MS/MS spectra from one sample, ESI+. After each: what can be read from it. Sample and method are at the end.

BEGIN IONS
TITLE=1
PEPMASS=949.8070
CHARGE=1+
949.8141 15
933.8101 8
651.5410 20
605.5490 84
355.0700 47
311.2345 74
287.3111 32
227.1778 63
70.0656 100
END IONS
Tentative composition C61H106NO6+. What was isolated is the M+1 isotope of that ion. It comes off at 478 s.

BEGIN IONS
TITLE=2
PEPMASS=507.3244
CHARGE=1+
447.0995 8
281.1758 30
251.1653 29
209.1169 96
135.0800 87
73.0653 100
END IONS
Formula candidates: C31H43N2O4+ (score 0.09, explains 93%). By mass alone: 73.0653 C4H9O+. It comes off at 556 s.

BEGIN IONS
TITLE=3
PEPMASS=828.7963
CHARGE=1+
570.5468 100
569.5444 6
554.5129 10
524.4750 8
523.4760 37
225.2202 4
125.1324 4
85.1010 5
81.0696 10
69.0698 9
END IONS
By mass alone: 85.1010 C6H13+, 81.0696 C6H9+, 69.0698 C5H9+. It comes off at 476 s.

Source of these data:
Instrument: 6560 Q-TOF LC/MS
Study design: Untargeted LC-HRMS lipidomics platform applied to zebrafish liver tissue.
Run type: pooled QC
Study: Lipidomics of zebrafish liver tissues
